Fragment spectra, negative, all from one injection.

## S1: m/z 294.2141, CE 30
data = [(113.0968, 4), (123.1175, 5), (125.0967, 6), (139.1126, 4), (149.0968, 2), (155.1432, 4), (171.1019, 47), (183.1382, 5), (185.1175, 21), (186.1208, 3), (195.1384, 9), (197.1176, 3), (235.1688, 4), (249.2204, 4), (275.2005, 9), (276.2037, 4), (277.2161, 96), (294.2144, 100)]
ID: The ion is C18H29O3-. What was isolated is the M+1 isotope of that ion. RT 280 s.

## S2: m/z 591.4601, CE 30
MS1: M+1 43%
data = [(85.0291, 25, "C4H5O2-"), (96.9600, 22), (113.0240, 22, "C5H5O3-"), (152.9954, 40), (171.1016, 23, "C9H15O3-"), (185.1178, 23, "C10H17O3-"), (255.2323, 39, "C16H31O2-"), (271.2264, 100, "C16H31O3-"), (277.2163, 32, "C18H29O2-"), (279.2315, 53, "C18H31O2-"), (284.0314, 36), (285.0384, 40), (293.2114, 44, "C18H29O3-"), (295.2263, 65, "C18H31O3-"), (297.2419, 96, "C18H33O3-"), (298.0472, 45), (314.0399, 53), (515.2460, 69)]
ID: Ion formula probably C36H63O6-. RT 281 s.

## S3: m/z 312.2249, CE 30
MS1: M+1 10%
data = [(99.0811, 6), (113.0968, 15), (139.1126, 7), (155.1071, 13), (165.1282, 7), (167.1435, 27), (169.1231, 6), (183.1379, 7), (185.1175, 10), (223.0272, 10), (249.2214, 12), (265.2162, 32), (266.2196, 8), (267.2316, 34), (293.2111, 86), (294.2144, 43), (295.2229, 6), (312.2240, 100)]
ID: The ion is C18H31O4-. What was isolated is the M+1 isotope of that ion. RT 276 s.

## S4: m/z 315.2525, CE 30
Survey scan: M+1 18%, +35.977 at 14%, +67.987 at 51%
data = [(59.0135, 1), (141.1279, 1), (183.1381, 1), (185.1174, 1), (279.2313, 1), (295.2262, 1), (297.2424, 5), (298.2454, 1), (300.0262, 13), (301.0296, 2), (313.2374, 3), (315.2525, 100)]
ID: The ion is C18H35O4-. RT 269 s.

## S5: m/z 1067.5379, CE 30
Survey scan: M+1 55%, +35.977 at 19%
data = [(113.0239, 5, "C5H5O3-"), (115.0395, 2, "C5H7O3-"), (119.0344, 1, "C4H7O4-"), (125.0238, 2, "C6H5O3-"), (131.0343, 2, "C5H7O4-"), (139.0031, 1), (143.0342, 3, "C6H7O4-"), (157.0134, 1, "C6H5O5-"), (161.0449, 1, "C6H9O5-"), (163.0604, 3, "C6H11O5-"), (205.0708, 4, "C8H13O6-"), (583.3972, 1), (741.4197, 2, "C42H61O11-"), (879.5049, 1, "C47H75O15- (C7H8O6 lost)"), (967.5182, 1), (1049.5267, 2, "C54H81O20- (H2O lost)"), (1050.5287, 1), (1067.5366, 100, "C54H83O21- (precursor)")]
ID: [M-H]- of C54H84O21; probably Soyasaponin bg, CC1=C(O)C(=O)CC(OC2CC(C)(C)CC3C4=CCC5C6(C)CCC(OC7OC(C(=O)O)C(O)C(O)C7OC7OC(CO)C(O)C(O)C7OC7OC(C)C(O)C(O)C7O)C(C)(CO)C6CCC5(C)C4(C)CCC23C)O1 or a near isomer. Likely class: Prenol lipids. RT 279 s.
Possible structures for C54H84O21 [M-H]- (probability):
- Soyasaponin bg, CC1=C(O)C(=O)CC(OC2CC(C)(C)CC3C4=CCC5C6(C)CCC(OC7OC(C(=O)O)C(O)C(O)C7OC7OC(CO)C(O)C(O)C7OC7OC(C)C(O)C(O)C7O)C(C)(CO)C6CCC5(C)C4(C)CCC23C)O1, p=76%
- CC1=C(O)C(=O)CC(OC2CC(C)(C)CC3C4=CCC5C6(C)CCC(OC7OC(CO)C(O)C(O)C7OC7OC(CO)C(O)C(O)C7OC7OC(C)C(O)C(O)C7O)C(C)(C)C6CCC5(C)C4(C)CCC23C(=O)O)O1, p=4%
- other, p=20%

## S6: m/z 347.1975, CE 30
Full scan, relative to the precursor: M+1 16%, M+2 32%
data = [(59.0139, 11, "C2H3O2-"), (77.0461, 8), (113.0964, 14, "C7H13O-"), (113.1056, 10), (153.0191, 9), (159.0544, 9), (293.2109, 100, "C18H29O3- (H3ClO lost)"), (311.2224, 18, "C18H31O4- (HCl lost)")]
ID: Likely formula C18H32O4 ([M+Cl]-, ion C18H32ClO4-). RT 277 s.

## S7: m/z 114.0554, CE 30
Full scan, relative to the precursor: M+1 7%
data = [(57.0343, 1, "C3H5O- (C2H3NO lost)"), (59.0137, 1, "C2H3O2- (C3H5N lost)"), (68.0502, 1, "C4H6N- (CH2O2 lost)"), (68.9955, 4), (71.0136, 2, "C3H3O2- (C2H5N lost)"), (71.0500, 1, "C4H7O- (HNCO lost)"), (85.0290, 1, "C4H5O2- (CH3N lost)"), (97.9308, 1), (114.0556, 100, "C5H8NO2- (precursor)")]
ID: The ion is C5H8NO2-. Likely class: Carboxylic acids and derivatives. RT 278 s.

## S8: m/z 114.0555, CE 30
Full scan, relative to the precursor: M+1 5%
data = [(41.9984, 1, "CNO- (C4H8O lost)"), (57.0344, 1, "C3H5O- (C2H3NO lost)"), (59.0136, 1, "C2H3O2- (C3H5N lost)"), (68.0502, 1, "C4H6N- (CH2O2 lost)"), (68.9956, 3), (71.0136, 1, "C3H3O2- (C2H5N lost)"), (71.0500, 1, "C4H7O- (HNCO lost)"), (85.0290, 1, "C4H5O2- (CH3N lost)"), (97.9310, 1), (114.0556, 100, "C5H8NO2- (precursor)")]
ID: The ion is C5H8NO2-. Likely class: Carboxylic acids and derivatives. RT 271 s.

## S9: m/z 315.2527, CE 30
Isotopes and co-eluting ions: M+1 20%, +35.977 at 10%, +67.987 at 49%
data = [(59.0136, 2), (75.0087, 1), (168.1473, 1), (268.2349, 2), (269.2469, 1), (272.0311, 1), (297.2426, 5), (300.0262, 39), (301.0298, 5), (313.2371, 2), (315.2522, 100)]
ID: The ion is C18H35O4-. RT 276 s.

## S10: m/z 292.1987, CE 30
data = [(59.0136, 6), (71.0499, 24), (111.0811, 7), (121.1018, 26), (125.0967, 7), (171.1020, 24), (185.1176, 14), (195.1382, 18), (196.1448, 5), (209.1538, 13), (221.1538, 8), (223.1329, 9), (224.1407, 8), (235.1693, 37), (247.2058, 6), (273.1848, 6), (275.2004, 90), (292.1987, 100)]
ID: Low-mass fragments fit 125.0967 C8H13O-, 121.1018 C9H13-, 111.0811 C7H11O-, 71.0499 C4H7O-, 59.0136 C2H3O2-. RT 272 s.

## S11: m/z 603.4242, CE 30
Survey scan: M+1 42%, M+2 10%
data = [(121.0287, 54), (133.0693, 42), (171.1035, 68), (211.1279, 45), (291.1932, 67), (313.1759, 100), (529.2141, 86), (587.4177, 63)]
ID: Ion formula probably C36H59O7-. A better scan would help confirm this. Some main peaks are unassigned, so the spectrum may be mixed. RT 269 s.

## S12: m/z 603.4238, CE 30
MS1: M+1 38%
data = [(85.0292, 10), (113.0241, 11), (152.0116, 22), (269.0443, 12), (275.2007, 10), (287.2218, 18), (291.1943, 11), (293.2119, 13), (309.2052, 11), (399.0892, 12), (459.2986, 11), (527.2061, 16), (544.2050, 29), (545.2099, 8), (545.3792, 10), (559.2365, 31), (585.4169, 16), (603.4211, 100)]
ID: Ion formula probably C36H59O7-. RT 267 s.

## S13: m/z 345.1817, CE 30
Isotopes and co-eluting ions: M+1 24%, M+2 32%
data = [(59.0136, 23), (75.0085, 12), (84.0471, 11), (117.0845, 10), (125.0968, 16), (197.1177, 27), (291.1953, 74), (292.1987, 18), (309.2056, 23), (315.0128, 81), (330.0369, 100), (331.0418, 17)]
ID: The ion is C18H30ClO4-. Another ion of the same compound would help confirm this. RT 268 s.

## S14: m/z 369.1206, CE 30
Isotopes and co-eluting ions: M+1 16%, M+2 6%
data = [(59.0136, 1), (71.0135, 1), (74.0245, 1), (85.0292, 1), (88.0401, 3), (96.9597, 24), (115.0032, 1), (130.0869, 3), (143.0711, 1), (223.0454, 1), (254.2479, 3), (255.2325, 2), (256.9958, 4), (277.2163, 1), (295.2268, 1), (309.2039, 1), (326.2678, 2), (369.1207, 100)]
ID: Tentative formulas, best first: C14H25O9S- (51% of fragment height). Low-mass fragments fit 130.0869 C6H12NO2-, 88.0401 C3H6NO2-, 85.0292 C4H5O2-. RT 273 s.

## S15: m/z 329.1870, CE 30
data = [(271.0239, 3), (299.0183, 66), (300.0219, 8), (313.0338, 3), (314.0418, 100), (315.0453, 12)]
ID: Ion formula probably C18H30ClO3-. Another ion of the same compound would help confirm this. Some main peaks are unassigned, so the spectrum may be mixed. The spectrum may be mixed. RT 279 s.

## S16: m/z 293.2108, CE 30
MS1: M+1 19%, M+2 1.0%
data = [(113.0968, 1, "C7H13O- (C11H16O2 lost)"), (125.0968, 2, "C8H13O- (C10H16O2 lost)"), (149.0967, 1, "C10H13O- (C8H16O2 lost)"), (171.1021, 1, "C9H15O3- (C9H14 lost)"), (183.1384, 2, "C11H19O2- (C7H10O lost)"), (185.1175, 5, "C10H17O3- (C8H12 lost)"), (195.1364, 1), (197.1172, 1, "C11H17O3- (C7H12 lost)"), (223.1331, 1, "C13H19O3- (C5H10 lost)"), (235.1696, 1, "C15H23O2- (C3H6O lost)"), (249.2208, 1, "C17H29O- (CO2 lost)"), (275.2006, 4, "C18H27O2- (H2O lost)"), (293.2108, 100, "C18H29O3- (precursor)")]
ID: The ion is C18H29O3-. A better scan would help confirm this. RT 280 s.

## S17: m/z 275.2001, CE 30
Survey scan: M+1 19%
data = [(59.0136, 4, "C2H3O2-"), (74.0247, 1), (75.0083, 1), (83.0500, 1, "C5H7O- (C13H20O lost)"), (116.0505, 2), (159.0921, 1), (177.1640, 2, "C13H21- (C5H6O2 lost)"), (203.0817, 9), (203.1791, 1, "C15H23- (C3H4O2 lost)"), (204.0849, 1), (231.2107, 7, "C17H27- (CO2 lost)"), (232.2149, 1), (257.1900, 1, "C18H25O- (H2O lost)"), (273.1841, 1), (275.2004, 100, "C18H27O2- (precursor)")]
ID: The ion is C18H27O2-. Likely class: Fatty Acyls. RT 282 s.

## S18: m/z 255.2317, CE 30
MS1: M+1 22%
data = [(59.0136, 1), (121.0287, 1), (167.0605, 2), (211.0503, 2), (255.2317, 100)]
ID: The ion is C16H31O2-. Possibly formed in the source. RT 277 s.

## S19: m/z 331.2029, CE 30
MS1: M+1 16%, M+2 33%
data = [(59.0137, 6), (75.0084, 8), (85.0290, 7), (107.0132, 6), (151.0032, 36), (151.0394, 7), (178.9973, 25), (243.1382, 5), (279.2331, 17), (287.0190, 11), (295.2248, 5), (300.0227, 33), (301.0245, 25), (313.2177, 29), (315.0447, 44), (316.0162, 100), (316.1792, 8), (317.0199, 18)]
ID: The ion is C18H32ClO3-. Another ion of the same compound would help confirm this. Some main peaks are unassigned, so the spectrum may be mixed. RT 280 s.

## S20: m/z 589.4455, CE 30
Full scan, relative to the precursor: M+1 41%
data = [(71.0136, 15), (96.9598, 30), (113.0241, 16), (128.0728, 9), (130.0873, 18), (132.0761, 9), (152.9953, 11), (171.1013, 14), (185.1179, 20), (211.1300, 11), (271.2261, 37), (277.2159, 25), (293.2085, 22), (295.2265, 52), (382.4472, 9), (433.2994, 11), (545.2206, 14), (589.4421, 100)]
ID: Ion formula probably C36H61O6-. A better scan would help confirm this. RT 273 s.

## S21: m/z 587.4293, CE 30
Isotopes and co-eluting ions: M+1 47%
data = [(71.0135, 15, "C3H3O2-"), (85.0289, 35, "C4H5O2-"), (87.0084, 15, "C3H3O3-"), (89.0240, 22, "C3H5O3-"), (96.9596, 37), (113.0238, 43, "C5H5O3-"), (164.0714, 15), (171.1024, 21, "C9H15O3-"), (188.0711, 24), (271.2259, 24, "C16H31O3-"), (277.2152, 14, "C18H29O2-"), (279.2310, 22, "C18H31O2-"), (291.1945, 15, "C18H27O3-"), (293.2109, 100, "C18H29O3-"), (295.2252, 17), (315.1926, 17), (425.6969, 14), (440.3243, 19)]
ID: Ion formula probably C36H59O6-. RT 276 s.

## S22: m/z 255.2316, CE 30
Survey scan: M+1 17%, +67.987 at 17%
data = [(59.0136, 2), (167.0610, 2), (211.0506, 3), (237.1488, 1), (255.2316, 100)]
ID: Likely formula C16H32O2 ([M-H]-, ion C16H31O2-). RT 271 s.

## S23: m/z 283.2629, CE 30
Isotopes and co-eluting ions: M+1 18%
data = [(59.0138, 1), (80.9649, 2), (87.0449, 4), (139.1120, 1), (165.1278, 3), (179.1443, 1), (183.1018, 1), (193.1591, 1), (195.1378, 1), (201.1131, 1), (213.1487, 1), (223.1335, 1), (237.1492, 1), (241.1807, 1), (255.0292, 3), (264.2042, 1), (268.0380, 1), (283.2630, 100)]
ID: Likely formula C18H36O2 ([M-H]-, ion C18H35O2-). RT 271 s.

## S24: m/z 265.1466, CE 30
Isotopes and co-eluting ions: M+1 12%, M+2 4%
data = [(59.0136, 2, "C2H3O2-"), (96.9597, 28, "HO4S- (C12H24 lost)"), (265.1466, 100, "C12H25O4S- (precursor)")]
ID: [M-H]- of C12H26O4S; probably Dodecyl sulfate, CCCCCCCCCCCCOS(=O)(=O)O or a near isomer. Likely class: Organic sulfuric acids and derivatives. RT 271 s.
Possible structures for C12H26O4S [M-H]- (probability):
- Dodecyl sulfate, CCCCCCCCCCCCOS(=O)(=O)O, p=80%
- other, p=20%

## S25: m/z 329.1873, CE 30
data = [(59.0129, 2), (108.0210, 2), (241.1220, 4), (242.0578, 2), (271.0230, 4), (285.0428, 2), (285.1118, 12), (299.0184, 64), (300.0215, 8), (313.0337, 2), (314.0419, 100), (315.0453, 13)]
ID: The ion is C18H30ClO3-. Another ion of the same compound would help confirm this. Some main peaks are unassigned, so the spectrum may be mixed. The spectrum may be mixed. RT 273 s.

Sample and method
Organism: Medicago sativa (alfalfa silage)
Instrument: Thermo Orbitrap Exploris 120
Preparation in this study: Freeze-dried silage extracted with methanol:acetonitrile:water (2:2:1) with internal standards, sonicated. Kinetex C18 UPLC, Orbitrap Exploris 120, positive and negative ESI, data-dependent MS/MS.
Sample metadata: method: negative mode; treatment: no inoculation (water spray control); material: alfalfa silage; factor: No inoculation; sample source: CK Silage
Title: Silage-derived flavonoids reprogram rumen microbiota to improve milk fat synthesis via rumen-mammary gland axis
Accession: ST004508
